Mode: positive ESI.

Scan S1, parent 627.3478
127.085|55 [C6H11N2O+]
155.080|171 [C7H11N2O2+]
217.133|155 [C13H17N2O+]
229.154|568
230.157|65
245.128|139
286.176|263
383.228|999
384.232|179
399.203|52 [C21H27N4O4+]
530.296|65 [C27H40N5O6+ (loss of C5H7NO)]
627.350|392 [C32H47N6O7+ (precursor)]
[M+H]+ of C32H46N6O7; probably Isoleucine, L-prolyl-phenylalanyl-prolylglycyl-prolyl-, CCC(C)C(NC(=O)C1CCCN1C(=O)CNC(=O)C1CCCN1C(=O)C(Cc1ccccc1)NC(=O)C1CCCN1)C(=O)O or a near isomer. Confidence 0.71. Elutes at 315 s.
Candidates for C32H46N6O7 [M+H]+, with the chance of each: 0.71 Isoleucine, L-prolyl-phenylalanyl-prolylglycyl-prolyl-, CCC(C)C(NC(=O)C1CCCN1C(=O)CNC(=O)C1CCCN1C(=O)C(Cc1ccccc1)NC(=O)C1CCCN1)C(=O)O | 0.03 CC(C)CC(NC(=O)C1CCCN1C(=O)CNC(=O)C1CCCN1C(=O)C(Cc1ccccc1)NC(=O)C1CCCN1)C(=O)O (in silico) | 0.26 other

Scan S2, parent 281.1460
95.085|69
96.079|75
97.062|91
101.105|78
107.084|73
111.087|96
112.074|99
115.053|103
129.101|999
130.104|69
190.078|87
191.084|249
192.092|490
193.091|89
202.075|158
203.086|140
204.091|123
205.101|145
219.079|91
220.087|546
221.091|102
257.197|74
Ion formula C12H22N2NaO4+; adduct and structure open. This ion alone may not settle the call. Some main peaks are unassigned, so the spectrum may be mixed. Elutes at 353 s.

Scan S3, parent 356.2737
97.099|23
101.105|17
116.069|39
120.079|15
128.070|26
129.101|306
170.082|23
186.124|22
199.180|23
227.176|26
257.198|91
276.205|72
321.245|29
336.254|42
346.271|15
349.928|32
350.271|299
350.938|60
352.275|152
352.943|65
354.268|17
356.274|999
By mass alone: 116.069 C5H10NO2+, 101.105 C5H13N2+, 97.099 C7H13+. Elutes at 346 s.

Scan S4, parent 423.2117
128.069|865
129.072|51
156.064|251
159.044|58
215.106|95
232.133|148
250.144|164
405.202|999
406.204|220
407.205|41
Precursor loses H2O to 405.202. Tentative formulas, best first: C21H31N2O7+ (score 0.56, explains 89%). Top candidate: [M+H]+ of C21H30N2O7. Assuming C21H31N2O7+: fragments: 405.202 C21H29N2O6+, 250.144 C14H20NO3+, 232.133 C14H18NO2+, 215.106 C14H15O2+, 159.044 C10H7O2+, 156.064 C7H10NO3+, 128.069 C6H10NO2+. Elutes at 352 s.

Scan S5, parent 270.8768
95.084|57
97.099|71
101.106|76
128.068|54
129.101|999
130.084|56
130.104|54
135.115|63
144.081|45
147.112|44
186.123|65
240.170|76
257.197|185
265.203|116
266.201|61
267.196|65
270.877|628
No confident match or formula. Elutes at 377 s.

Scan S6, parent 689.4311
110.070|217 [C5H8N3+]
136.075|44 [C8H10NO+]
183.149|110 [C10H19N2O+]
211.144|111
212.102|42 [C9H14N3O3+]
217.082|58
217.133|59 [C13H17N2O+]
223.155|354
229.155|999
230.113|58
230.157|92
244.128|122
245.129|51
251.150|371
252.152|53
326.206|42
439.291|247
440.248|65
440.294|67
461.286|165
462.289|41
689.435|556 [C34H57N8O7+ (precursor)]
Ion C34H57N8O7+, likely [M+H]+ of C34H56N8O7; structure open. Confidence 0.95. Elutes at 334 s.
Candidates for C34H56N8O7 [M+H]+, with the chance of each: 0.28 CC(C)CC(NC(=O)C1CCCN1C(=O)C(CC(C)C)NC(=O)C1CCCN1C(=O)C(CC(C)C)NC(=O)C(N)Cc1cnc[nH]1)C(=O)O | 0.72 other

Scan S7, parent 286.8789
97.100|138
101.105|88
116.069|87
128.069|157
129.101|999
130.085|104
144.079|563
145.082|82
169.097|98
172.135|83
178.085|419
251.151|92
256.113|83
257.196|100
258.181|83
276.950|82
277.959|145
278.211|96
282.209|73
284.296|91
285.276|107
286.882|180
No confident match or formula. Elutes at 322 s.

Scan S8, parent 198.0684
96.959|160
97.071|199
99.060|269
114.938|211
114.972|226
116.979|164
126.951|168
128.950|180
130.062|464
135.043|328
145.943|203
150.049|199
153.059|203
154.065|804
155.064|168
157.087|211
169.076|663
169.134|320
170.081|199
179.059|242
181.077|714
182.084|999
Unassigned. Elutes at 368 s.

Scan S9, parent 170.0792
98.058|132 [C5H8NO+ (loss of C3H4O2)]
100.074|999 [C5H10NO+ (loss of C3H2O2)]
101.078|75
110.059|854 [C6H8NO+ (loss of C2H4O2)]
111.042|480 [C6H7O2+ (loss of C2H5NO)]
128.069|439 [C6H10NO2+ (loss of C2H2O)]
Ion C8H12NO3+, likely [M+H]+ of C8H11NO3; structure open. Confidence 0.89. Elutes at 329 s.

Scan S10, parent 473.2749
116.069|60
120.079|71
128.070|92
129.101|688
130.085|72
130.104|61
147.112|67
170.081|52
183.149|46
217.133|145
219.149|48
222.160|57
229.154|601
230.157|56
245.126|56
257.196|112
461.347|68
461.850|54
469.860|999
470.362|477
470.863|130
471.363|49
Ion formula C25H37N4O5+; adduct and structure open. A better scan would help confirm this. Some main peaks are unassigned, so the spectrum may be mixed. Elutes at 322 s.

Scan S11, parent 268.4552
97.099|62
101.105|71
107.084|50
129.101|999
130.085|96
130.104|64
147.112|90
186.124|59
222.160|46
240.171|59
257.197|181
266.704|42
No confident match or formula. Elutes at 317 s.

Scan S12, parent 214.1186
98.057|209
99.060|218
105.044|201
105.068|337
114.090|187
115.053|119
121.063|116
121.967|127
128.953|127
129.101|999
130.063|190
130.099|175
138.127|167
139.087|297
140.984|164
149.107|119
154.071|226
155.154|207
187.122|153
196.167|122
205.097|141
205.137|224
Ion formula C12H17NNaO+; adduct and structure open. This ion alone may not settle the call. Some main peaks are unassigned, so the spectrum may be mixed. Elutes at 376 s.

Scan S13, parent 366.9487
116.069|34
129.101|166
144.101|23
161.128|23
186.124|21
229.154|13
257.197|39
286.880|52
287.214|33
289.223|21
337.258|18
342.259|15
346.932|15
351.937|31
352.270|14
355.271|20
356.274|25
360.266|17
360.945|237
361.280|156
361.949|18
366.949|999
By mass alone: 116.069 C5H10NO2+. Elutes at 321 s.

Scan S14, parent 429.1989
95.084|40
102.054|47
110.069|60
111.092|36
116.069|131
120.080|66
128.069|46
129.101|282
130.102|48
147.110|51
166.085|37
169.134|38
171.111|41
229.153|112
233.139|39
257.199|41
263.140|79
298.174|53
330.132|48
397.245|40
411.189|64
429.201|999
Precursor loses H2O to 411.189. By mass alone: 116.069 C5H10NO2+, 111.092 C6H11N2+, 102.054 C4H8NO2+. Elutes at 356 s.

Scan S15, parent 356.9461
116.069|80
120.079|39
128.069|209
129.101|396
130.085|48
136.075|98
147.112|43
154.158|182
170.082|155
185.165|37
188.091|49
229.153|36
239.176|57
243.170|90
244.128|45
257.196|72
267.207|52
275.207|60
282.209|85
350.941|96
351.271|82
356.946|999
By mass alone: 154.158 C10H20N+, 116.069 C5H10NO2+. Elutes at 366 s.

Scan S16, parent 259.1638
98.022|48 [C4H4NO2+ (loss of C8H19NO2)]
99.006|180 [C4H3O3+ (loss of C8H20N2O)]
109.099|167 [C8H13+ (loss of C4H10N2O4)]
116.034|376 [C4H6NO3+ (loss of C8H17NO)]
127.110|678 [C8H15O+ (loss of C4H8N2O3)]
128.114|73
129.101|131 [C6H13N2O+ (loss of C6H10O3)]
131.993|45
133.060|999 [C4H9N2O3+ (loss of C8H14O)]
144.137|435 [C8H18NO+ (loss of C4H5NO3)]
145.142|58
153.011|59
154.019|64
154.065|113
181.075|299
184.986|54
185.991|101
186.999|556
188.997|52
196.983|101
239.030|178
242.137|67 [C12H20NO4+ (loss of NH3)]
Tentatively 4-amino-2-(octanoylamino)-4-oxobutanoic acid, CCCCCCCC(=O)NC(CC(N)=O)C(=O)O or a related isomer (C12H22N2O4, [M+H]+). This structure is predicted, not taken from a compound database. Confidence 0.54. Elutes at 351 s.
Candidates for C12H22N2O4 [M+H]+, with the chance of each: 0.54 4-amino-2-(octanoylamino)-4-oxobutanoic acid, CCCCCCCC(=O)NC(CC(N)=O)C(=O)O (in silico) | 0.46 other

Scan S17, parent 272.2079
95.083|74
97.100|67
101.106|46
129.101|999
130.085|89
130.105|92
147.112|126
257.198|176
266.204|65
By mass alone: 97.100 C7H13+. Elutes at 367 s.

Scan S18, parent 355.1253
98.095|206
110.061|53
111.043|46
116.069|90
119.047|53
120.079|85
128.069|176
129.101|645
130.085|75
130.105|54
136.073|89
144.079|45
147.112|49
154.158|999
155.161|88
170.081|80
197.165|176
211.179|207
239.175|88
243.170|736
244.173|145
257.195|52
By mass alone: 154.158 C10H20N+, 116.069 C5H10NO2+, 98.095 C6H12N+. Elutes at 331 s.

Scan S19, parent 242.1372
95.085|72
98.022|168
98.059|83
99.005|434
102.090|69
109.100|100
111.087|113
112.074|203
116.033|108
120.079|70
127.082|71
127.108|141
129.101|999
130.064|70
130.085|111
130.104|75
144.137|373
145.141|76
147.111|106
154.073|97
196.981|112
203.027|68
Ion formula probably C12H20NO4+. A better scan would help confirm this. Elutes at 350 s.

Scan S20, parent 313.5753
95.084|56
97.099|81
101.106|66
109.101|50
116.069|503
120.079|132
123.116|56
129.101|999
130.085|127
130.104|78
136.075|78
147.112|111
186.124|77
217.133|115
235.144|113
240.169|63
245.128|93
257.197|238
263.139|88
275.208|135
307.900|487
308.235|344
By mass alone: 101.106 C5H13N2+, 97.099 C7H13+. Elutes at 324 s.

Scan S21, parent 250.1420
103.053|581 [C8H7+ (loss of C6H13NO3)]
105.031|736 [C7H5O+ (loss of C7H15NO2)]
107.048|543 [C7H7O+ (loss of C7H13NO2)]
115.051|199
119.084|183 [C9H11+ (loss of C5H9NO3)]
129.099|354
131.047|289 [C9H7O+ (loss of C5H13NO2)]
133.064|454 [C9H9O+ (loss of C5H11NO2)]
144.046|223
145.062|422 [C10H9O+ (loss of C4H11NO2)]
147.041|245 [C9H7O2+ (loss of C5H13NO)]
147.078|468 [C10H11O+ (loss of C4H9NO2)]
148.074|420 [C9H10NO+ (loss of C5H10O2)]
149.058|488 [C9H9O2+ (loss of C5H11NO)]
151.037|277 [C8H7O3+ (loss of C6H13N)]
159.044|625
162.055|177 [C9H8NO2+ (loss of C5H12O)]
172.073|231 [C11H10NO+ (loss of C3H10O2)]
173.059|205 [C11H9O2+ (loss of C3H11NO)]
176.070|820 [C10H10NO2+ (loss of C4H10O)]
190.086|581 [C11H12NO2+ (loss of C3H8O)]
232.132|999 [C14H18NO2+ (loss of H2O)]
Ion formula probably C14H20NO3+. Confidence 0.85. Elutes at 355 s.

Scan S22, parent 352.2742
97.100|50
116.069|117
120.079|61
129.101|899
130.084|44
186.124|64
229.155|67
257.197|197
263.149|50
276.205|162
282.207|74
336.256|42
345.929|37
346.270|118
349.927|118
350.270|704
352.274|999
By mass alone: 116.069 C5H10NO2+, 97.100 C7H13+. Elutes at 347 s.

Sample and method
Sample origin: Xenorhabdus
Instrument: impact
Preparation in this study: Bacterial culture extracts analysed by UPLC-HRMS on a Bruker impact QTOF instrument.
Study: Xenorhabdus Photorhabdus GoetheUni
